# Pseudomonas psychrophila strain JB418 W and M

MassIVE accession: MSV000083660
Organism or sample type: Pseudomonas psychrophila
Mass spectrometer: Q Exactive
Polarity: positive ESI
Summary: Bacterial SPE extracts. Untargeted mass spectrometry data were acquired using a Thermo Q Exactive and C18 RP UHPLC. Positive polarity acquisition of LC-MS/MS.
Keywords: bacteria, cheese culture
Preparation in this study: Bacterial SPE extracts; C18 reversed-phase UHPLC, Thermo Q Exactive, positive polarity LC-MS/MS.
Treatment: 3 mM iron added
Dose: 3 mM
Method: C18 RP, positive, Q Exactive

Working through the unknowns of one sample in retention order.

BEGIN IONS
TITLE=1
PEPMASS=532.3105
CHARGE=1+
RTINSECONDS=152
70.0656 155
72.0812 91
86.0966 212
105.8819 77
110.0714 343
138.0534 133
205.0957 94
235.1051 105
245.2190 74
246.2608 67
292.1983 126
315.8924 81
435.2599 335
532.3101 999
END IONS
Tentative composition C25H43N5NaO6+. (p = 0.65).
Structure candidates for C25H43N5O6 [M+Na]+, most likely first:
- CC(C)CC(N)C(=O)N1CCCC1C(=O)NC(C)C(=O)NC(CC(C)C)C(=O)N1CCCC1C(=O)O, p=10%
- CC(C)C(N)C(=O)NC(C(=O)NC(C(=O)N1CCCC1C(=O)N1CCCC1C(=O)O)C(C)C)C(C)C, p=5%
- CC(C)CC(N)C(=O)NC(C)C(=O)NC(CC(C)C)C(=O)N1CCCC1C(=O)N1CCCC1C(=O)O, p=4%
- something else, p=81%
Peak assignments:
- 70.0656 = C4H8N+
- 72.0812 = C4H10N+
- 86.0966 = C5H12N+
- 110.0714 = C5H8N3+
- 138.0534 = C5H9NNaO2+
- 205.0957 = C9H14N2NaO2+
- 235.1051 = C10H16N2NaO3+
- 292.1983 = C11H26N5O4+
- 435.2599 = C22H35N4O5+ loss of C3H8NNaO
- 532.3101 = precursor

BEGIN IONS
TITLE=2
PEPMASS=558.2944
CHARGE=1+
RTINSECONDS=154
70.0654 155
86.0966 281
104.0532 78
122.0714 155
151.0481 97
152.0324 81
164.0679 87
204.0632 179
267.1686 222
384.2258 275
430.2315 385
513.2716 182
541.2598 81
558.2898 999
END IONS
Low-mass fragments fit 122.0714 C6H8N3+, 86.0966 C5H12N+, 70.0654 C4H8N+. Often a marker: 86.0966 (leucine or isoleucine immonium), 70.0654 (proline immonium); isomers are possible. Tentative formulas, best first: C31H41N3NaO5+ 0.09.

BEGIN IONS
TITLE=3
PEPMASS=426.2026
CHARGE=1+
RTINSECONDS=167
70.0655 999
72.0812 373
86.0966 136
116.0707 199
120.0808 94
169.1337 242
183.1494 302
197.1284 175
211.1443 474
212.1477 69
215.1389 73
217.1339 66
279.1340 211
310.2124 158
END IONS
Tentative composition C23H28N3O5+. (p = 0.60).
Peak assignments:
- 70.0655 = C4H8N+
- 72.0812 = C4H10N+
- 86.0966 = C5H12N+
- 116.0707 = C5H10NO2+
- 120.0808 = C8H10N+
- 169.1337 = C9H17N2O+
- 183.1494 = C10H19N2O+
- 197.1284 = C10H17N2O2+
- 211.1443 = C11H19N2O2+
- 215.1389 = C10H19N2O3+
- 217.1339 = C13H17N2O+
- 279.1340 = C14H19N2O4+

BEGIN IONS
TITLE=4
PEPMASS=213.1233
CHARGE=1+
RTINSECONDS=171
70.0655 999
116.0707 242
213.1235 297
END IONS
Tentatively Pro-Pro, O=C(O)C1CCCN1C(=O)C1CCCN1 or a related isomer (C10H16N2O3, [M+H]+). Likely class: Carboxylic acids and derivatives. (p = 0.51).
Structure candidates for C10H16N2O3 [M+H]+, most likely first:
- Pro-Pro, O=C(O)C1CCCN1C(=O)C1CCCN1, p=43%
- something else, p=57%
Peak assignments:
- 70.0655 = C4H8N+
- 116.0707 = C5H10NO2+ loss of C5H7NO
- 213.1235 = precursor

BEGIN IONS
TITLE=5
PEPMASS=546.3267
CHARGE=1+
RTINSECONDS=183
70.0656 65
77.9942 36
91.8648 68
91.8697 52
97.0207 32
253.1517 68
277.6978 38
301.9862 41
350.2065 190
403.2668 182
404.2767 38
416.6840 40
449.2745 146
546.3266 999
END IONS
Tentative composition C26H45N5NaO6+. (p = 0.64).
Peak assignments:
- 70.0656 = C4H8N+
- 77.9942 = C2HNNaO+
- 449.2745 = C21H38N4NaO5+ loss of C5H7NO
- 546.3266 = precursor

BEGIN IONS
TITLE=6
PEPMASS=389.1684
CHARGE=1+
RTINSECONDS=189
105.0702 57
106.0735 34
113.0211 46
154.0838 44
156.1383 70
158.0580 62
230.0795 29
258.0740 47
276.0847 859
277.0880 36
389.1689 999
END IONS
Tentative composition C18H26N2NaO6+. (p = 0.64).
Peak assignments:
- 105.0702 = C8H9+
- 113.0211 = C3H6NaO3+
- 154.0838 = C6H13NNaO2+
- 156.1383 = C9H18NO+
- 158.0580 = C8H9NNaO+
- 258.0740 = C12H13NNaO4+
- 276.0847 = C12H15NNaO5+
- 389.1689 = precursor

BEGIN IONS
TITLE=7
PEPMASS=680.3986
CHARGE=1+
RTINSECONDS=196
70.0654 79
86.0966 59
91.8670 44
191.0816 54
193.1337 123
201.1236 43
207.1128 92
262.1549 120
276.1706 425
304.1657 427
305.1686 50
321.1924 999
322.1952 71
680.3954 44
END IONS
Low-mass fragments fit 86.0966 C5H12N+, 70.0654 C4H8N+.

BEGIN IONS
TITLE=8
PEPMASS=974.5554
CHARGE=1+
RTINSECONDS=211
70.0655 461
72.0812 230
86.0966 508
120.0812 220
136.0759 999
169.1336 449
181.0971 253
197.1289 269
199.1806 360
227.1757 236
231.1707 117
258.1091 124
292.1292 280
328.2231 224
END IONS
Low-mass fragments fit 169.1336 C9H17N2O+, 136.0759 C8H10NO+, 120.0812 C8H10N+, 86.0966 C5H12N+, 72.0812 C4H10N+, 70.0655 C4H8N+. Often a marker: 136.0759 (tyrosine immonium), 120.0812 (phenylalanine immonium), 86.0966 (leucine or isoleucine immonium); isomers are possible.

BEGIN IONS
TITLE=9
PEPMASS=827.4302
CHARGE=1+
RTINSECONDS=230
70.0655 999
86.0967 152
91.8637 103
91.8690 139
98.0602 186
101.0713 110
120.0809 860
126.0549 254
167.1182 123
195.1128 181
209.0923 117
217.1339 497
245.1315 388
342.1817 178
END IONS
Likely formula C40H58N8O11 ([M+H]+, ion C40H59N8O11+). (p = 0.90).
Peak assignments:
- 70.0655 = C4H8N+
- 86.0967 = C5H12N+
- 98.0602 = C5H8NO+
- 101.0713 = C4H9N2O+
- 120.0809 = C8H10N+
- 126.0549 = C6H8NO2+
- 167.1182 = C9H15N2O+
- 195.1128 = C10H15N2O2+
- 209.0923 = C10H13N2O3+
- 217.1339 = C13H17N2O+
- 342.1817 = C19H24N3O3+

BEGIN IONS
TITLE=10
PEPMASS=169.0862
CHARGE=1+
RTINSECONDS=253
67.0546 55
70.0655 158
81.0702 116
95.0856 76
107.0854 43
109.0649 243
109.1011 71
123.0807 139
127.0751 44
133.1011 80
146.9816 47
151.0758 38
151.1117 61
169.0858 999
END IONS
Precursor loses C2H2O to 127.0751, CH2O2 to 123.0807, C2H4O2 to 109.0649, C2H2O3 to 95.0856. Low-mass fragments fit 151.0758 C9H11O2+, 127.0751 C7H11O2+, 123.0807 C8H11O+, 109.1011 C8H13+, 109.0649 C7H9O+, 107.0854 C8H11+, 95.0856 C7H11+, 81.0702 C6H9+, 67.0546 C5H7+.

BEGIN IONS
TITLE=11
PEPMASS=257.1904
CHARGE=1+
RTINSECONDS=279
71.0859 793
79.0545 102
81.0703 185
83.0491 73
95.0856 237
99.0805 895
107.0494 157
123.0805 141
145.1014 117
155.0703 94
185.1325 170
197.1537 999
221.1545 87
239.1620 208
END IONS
Tentative composition C18H25O+. (p = 0.87).
Peak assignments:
- 71.0859 = C5H11+
- 79.0545 = C6H7+
- 81.0703 = C6H9+
- 83.0491 = C5H7O+
- 95.0856 = C7H11+
- 99.0805 = C6H11O+
- 107.0494 = C7H7O+
- 123.0805 = C8H11O+
- 145.1014 = C11H13+
- 185.1325 = C14H17+ loss of C4H8O

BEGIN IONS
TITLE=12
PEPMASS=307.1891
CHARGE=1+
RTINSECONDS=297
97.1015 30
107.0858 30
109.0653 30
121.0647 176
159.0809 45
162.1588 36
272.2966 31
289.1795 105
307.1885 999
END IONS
Precursor loses H2O to 289.1795. Low-mass fragments fit 121.0647 C8H9O+, 109.0653 C7H9O+, 107.0858 C8H11+, 97.1015 C7H13+.

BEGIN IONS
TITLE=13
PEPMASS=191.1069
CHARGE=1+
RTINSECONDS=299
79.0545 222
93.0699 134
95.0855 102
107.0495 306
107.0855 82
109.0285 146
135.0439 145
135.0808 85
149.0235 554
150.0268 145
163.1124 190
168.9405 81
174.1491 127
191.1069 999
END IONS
Composition C12H15O2+; not identified further. (p = 1.00).
Peak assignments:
- 79.0545 = C6H7+
- 93.0699 = C7H9+ loss of C5H6O2
- 95.0855 = C7H11+ loss of C5H4O2
- 107.0495 = C7H7O+ loss of C5H8O
- 107.0855 = C8H11+ loss of C4H4O2
- 109.0285 = C6H5O2+ loss of C6H10
- 135.0439 = C8H7O2+ loss of C4H8
- 135.0808 = C9H11O+ loss of C3H4O
- 163.1124 = C11H15O+ loss of CO
- 191.1069 = precursor

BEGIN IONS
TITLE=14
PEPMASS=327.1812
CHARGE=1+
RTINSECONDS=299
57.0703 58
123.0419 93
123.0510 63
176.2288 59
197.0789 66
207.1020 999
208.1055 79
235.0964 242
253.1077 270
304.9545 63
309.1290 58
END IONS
Low-mass fragments fit 57.0703 C4H9+. Tentative formulas, best first: C17H27O6+ 0.21.

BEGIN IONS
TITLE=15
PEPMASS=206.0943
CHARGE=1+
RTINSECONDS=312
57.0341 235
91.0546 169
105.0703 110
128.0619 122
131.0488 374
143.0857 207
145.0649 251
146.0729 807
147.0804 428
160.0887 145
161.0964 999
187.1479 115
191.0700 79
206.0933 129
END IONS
Precursor loses CH2O2 to 160.0887, C2H4O2 to 146.0729. Low-mass fragments fit 143.0857 C11H11+, 131.0488 C9H7O+, 105.0703 C8H9+, 91.0546 C7H7+. Often a marker: 91.0546 (benzyl or tropylium); isomers are possible.

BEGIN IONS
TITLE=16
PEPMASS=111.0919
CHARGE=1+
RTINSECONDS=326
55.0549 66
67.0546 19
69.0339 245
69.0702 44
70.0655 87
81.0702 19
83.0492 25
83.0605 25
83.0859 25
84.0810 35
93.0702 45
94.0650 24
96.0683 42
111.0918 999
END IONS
Composition C6H11N2+; not identified further.

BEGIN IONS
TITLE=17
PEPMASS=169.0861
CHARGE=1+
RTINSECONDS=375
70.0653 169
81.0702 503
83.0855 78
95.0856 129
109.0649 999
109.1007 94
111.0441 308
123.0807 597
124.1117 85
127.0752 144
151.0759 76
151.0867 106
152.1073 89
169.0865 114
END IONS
Precursor loses C2H2O to 127.0752, CH2O2 to 123.0807, C2H4O2 to 109.0649, C2H2O3 to 95.0856. Low-mass fragments fit 151.0759 C9H11O2+, 127.0752 C7H11O2+, 123.0807 C8H11O+, 111.0441 C6H7O2+, 109.0649 C7H9O+, 95.0856 C7H11+, 83.0855 C6H11+, 81.0702 C6H9+.

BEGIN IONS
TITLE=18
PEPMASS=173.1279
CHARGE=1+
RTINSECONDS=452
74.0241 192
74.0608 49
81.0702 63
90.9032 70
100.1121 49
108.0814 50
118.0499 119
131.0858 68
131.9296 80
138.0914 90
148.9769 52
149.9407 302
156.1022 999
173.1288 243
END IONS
Precursor loses NH3 to 156.1022. Low-mass fragments fit 156.1022 C8H14NO2+, 81.0702 C6H9+, 74.0241 C2H4NO2+.

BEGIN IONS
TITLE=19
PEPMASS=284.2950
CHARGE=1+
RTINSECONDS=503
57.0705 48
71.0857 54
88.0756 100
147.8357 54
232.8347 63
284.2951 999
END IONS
Tentatively 4-tetradecylmorpholine, CCCCCCCCCCCCCCN1CCOCC1 or a related isomer (C18H37NO, [M+H]+). (p = 0.51).
Structure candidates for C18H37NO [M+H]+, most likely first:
- 4-tetradecylmorpholine, CCCCCCCCCCCCCCN1CCOCC1, p=37%
- something else, p=63%
Peak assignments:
- 57.0705 = C4H9+
- 71.0857 = C5H11+
- 88.0756 = C4H10NO+
- 284.2951 = precursor

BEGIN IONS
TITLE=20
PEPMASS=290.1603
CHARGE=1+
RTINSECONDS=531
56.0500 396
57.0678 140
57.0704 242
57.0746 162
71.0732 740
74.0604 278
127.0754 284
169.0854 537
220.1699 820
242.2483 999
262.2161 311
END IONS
Tentative composition C13H24NO6+. Another ion of the same compound would help confirm this. (p = 0.80).
Peak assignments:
- 57.0704 = C4H9+
- 127.0754 = C7H11O2+
- 169.0854 = C9H13O3+

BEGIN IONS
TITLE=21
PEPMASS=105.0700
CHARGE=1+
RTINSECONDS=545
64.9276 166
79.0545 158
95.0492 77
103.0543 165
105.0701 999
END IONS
Composition C8H9+; not identified further.

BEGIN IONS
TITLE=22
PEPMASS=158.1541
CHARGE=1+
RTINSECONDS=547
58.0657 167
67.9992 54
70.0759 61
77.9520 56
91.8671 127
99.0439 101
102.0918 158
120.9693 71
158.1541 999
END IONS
Likely formula C9H19NO ([M+H]+, ion C9H20NO+).
